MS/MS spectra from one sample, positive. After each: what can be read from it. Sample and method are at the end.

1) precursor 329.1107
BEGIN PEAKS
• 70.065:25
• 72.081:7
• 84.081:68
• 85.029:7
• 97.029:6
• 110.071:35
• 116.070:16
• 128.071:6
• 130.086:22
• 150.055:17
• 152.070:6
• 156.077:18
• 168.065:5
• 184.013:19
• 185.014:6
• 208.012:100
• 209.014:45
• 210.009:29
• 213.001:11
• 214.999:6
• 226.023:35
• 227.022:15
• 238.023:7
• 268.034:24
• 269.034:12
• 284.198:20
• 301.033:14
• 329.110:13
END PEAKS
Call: Small ions: 168.065 C8H10NO3+, 152.070 C8H10NO2+, 130.086 C6H12NO2+, 128.071 C6H10NO2+, 116.070 C5H10NO2+, 110.071 C5H8N3+, 97.029 C5H5O2+, 85.029 C4H5O2+, 84.081 C5H10N+, 72.081 C4H10N+, 70.065 C4H8N+. Often a marker: 110.071 (histidine immonium), 84.081 (lysine or pipecolate immonium), 70.065 (proline immonium); isomers are possible. Formula: undetermined. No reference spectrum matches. RT 0.3 min.

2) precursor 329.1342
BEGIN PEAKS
• 70.065:19 "C4H8N+"
• 72.081:6 "C4H10N+"
• 79.054:7 "C6H7+"
• 81.070:7 "C6H9+"
• 82.065:25 "C5H8N+"
• 84.081:22 "C5H10N+"
• 86.096:7 "C5H12N+"
• 87.044:7 "C4H7O2+"
• 93.070:6 "C7H9+"
• 95.086:6 "C7H11+"
• 98.060:7 "C5H8NO+"
• 100.076:15 "C5H10NO+"
• 101.060:9 "C5H9O2+"
• 107.049:7 "C7H7O+"
• 109.076:23 "C6H9N2+"
• 110.060:100 "C6H8NO+"
• 123.079:49
• 126.055:6 "C6H8NO2+"
• 127.087:54 "C6H11N2O+"
• 195.113:8 "C10H15N2O2+ (C4H6O5 lost)"
• 196.097:18 "C10H14NO3+ (C4H7NO4 lost)"
• 210.151:7
• 213.124:8 "C10H17N2O3+ (C4H4O4 lost)"
• 225.088:18 "C10H13N2O4+ (C4H8O3 lost)"
• 230.043:9
• 243.097:73 "C10H15N2O5+ (C4H6O2 lost)"
• 284.186:8
• 310.201:6
END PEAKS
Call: Best ion formula, uncertain: C14H21N2O7+. RT 2.8 min.

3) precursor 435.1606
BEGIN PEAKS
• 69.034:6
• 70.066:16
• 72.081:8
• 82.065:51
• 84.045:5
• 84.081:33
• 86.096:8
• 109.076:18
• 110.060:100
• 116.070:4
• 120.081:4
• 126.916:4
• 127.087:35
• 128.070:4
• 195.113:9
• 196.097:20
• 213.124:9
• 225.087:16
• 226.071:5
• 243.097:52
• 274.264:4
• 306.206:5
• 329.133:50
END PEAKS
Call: Candidate ion formulas, none certain: C17H27N2O11+ 0.83. If right, neutral C17H26N2O11, [M+H]+. If C17H27N2O11+: fragments: 329.133 C14H21N2O7+, 243.097 C10H15N2O5+, 226.071 C10H12NO5+, 225.087 C10H13N2O4+, 213.124 C10H17N2O3+, 196.097 C10H14NO3+, 195.113 C10H15N2O2+, 128.070 C6H10NO2+, 127.087 C6H11N2O+, 116.070 C5H10NO2+, 110.060 C6H8NO+, 109.076 C6H9N2+, 86.096 C5H12N+, 84.081 C5H10N+, 84.045 C4H6NO+, 82.065 C5H8N+, 72.081 C4H10N+, 70.066 C4H8N+, 69.034 C4H5O+. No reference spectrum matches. RT 2.8 min.

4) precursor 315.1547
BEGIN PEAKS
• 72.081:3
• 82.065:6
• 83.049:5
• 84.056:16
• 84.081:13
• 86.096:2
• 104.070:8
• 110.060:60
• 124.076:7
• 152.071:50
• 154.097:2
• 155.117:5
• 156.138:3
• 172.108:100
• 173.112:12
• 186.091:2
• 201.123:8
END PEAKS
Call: Best ion formula, uncertain: C14H23N2O6+. This ion alone may not settle the call. RT 2.8 min.

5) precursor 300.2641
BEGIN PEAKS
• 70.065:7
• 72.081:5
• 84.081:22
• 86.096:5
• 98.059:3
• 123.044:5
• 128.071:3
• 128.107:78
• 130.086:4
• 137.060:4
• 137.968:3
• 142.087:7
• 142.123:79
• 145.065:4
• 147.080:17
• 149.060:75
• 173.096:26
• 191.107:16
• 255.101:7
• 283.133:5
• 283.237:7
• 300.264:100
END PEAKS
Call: Candidate ion formulas, none certain: C16H34N3O2+ 0.83. If right, neutral C16H33N3O2, [M+H]+. If C16H34N3O2+: assigned ions: 283.237 C16H31N2O2+, 149.060 C9H9O2+, 147.080 C10H11O+, 145.065 C10H9O+, 142.123 C8H16NO+, 142.087 C7H12NO2+, 137.060 C8H9O2+, 130.086 C6H12NO2+, 128.107 C7H14NO+, 128.071 C6H10NO2+, 123.044 C7H7O2+, 86.096 C5H12N+, 84.081 C5H10N+, 72.081 C4H10N+, 70.065 C4H8N+. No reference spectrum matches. RT 2.6 min.

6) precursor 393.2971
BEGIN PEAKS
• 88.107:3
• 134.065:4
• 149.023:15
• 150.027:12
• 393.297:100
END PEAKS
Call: Best ion formula, uncertain: C22H42NaO4+. RT 9.1 min.

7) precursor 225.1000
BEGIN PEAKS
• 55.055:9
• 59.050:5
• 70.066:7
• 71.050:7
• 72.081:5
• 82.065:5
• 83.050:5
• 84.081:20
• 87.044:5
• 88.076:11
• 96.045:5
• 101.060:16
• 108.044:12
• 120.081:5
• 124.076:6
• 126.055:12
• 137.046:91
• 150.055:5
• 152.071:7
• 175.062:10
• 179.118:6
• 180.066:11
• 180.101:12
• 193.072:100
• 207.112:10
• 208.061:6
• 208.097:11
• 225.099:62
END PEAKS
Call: Neutral losses: C2H8NO4P to 84.081. Small ions: 152.071 C8H10NO2+, 137.046 C5H5N4O+, 124.076 C7H10NO+, 108.044 C6H6NO+, 101.060 C5H9O2+, 88.076 C4H10NO+, 87.044 C4H7O2+, 84.081 C5H10N+, 83.050 C5H7O+, 82.065 C5H8N+, 71.050 C4H7O+, 70.066 C4H8N+, 59.050 C3H7O+, 55.055 C4H7+. Often a marker: 84.081 (lysine or pipecolate immonium); isomers are possible. Formula: undetermined. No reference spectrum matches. RT 0.5 min.

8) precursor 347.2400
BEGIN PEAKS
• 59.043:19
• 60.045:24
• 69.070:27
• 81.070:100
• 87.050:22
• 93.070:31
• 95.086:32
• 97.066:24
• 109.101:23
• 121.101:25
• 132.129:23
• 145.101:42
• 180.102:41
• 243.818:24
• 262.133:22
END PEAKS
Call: Small ions: 145.101 C11H13+, 121.101 C9H13+, 109.101 C8H13+, 95.086 C7H11+, 93.070 C7H9+, 81.070 C6H9+, 69.070 C5H9+, 60.045 C2H6NO+. Formula: undetermined. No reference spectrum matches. RT 4.3 min.

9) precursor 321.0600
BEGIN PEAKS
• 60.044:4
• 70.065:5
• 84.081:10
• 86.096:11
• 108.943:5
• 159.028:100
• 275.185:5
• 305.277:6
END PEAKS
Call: Small ions: 86.096 C5H12N+, 84.081 C5H10N+. Formula: undetermined. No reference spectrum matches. RT 1.2 min.

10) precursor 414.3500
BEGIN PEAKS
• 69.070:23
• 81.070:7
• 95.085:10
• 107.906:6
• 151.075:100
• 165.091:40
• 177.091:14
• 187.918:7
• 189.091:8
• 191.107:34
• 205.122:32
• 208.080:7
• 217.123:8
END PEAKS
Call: Small ions: 95.085 C7H11+, 81.070 C6H9+, 69.070 C5H9+. Formula: undetermined. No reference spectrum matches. RT 7.7 min.

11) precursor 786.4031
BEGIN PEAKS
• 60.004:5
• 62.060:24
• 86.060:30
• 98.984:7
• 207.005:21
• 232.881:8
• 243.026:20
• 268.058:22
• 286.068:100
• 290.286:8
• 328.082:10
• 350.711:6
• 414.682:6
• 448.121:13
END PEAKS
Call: Small ions: 86.060 C4H8NO+, 62.060 C2H8NO+. Formula: undetermined. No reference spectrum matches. RT 5.7 min.

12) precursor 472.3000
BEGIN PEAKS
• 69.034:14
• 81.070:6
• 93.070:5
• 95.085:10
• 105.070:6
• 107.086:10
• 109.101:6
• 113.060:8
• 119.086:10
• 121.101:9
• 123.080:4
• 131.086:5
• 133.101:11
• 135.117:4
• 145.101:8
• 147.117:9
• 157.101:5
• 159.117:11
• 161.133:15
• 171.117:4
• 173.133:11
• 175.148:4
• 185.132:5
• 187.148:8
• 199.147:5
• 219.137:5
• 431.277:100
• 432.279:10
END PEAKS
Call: Small ions: 173.133 C13H17+, 161.133 C12H17+, 159.117 C12H15+, 147.117 C11H15+, 145.101 C11H13+, 133.101 C10H13+, 121.101 C9H13+, 119.086 C9H11+, 113.060 C6H9O2+, 109.101 C8H13+, 107.086 C8H11+, 105.070 C8H9+, 95.085 C7H11+, 93.070 C7H9+, 81.070 C6H9+, 69.034 C4H5O+. Formula: undetermined. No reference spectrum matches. RT 4.5 min.

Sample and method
Organism or sample type: Mus musculus
Mass spectrometer: Q Exactive
Preparation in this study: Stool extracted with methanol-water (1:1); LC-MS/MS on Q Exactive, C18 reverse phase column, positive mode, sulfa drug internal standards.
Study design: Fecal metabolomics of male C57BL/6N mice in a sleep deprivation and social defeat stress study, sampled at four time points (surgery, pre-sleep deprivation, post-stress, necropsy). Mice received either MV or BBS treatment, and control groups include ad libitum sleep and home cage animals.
Extract: methanol-water (1:1)
Strain: C57BL/6N
Method: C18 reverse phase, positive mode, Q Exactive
Sleep: ad libitum
Treatment: BBS (control)
Latitude and longitude as deposited: 42.06 N, 87.67 W
Time: necropsy
Material: stool
Dataset: ONR Primary - Stool
Repository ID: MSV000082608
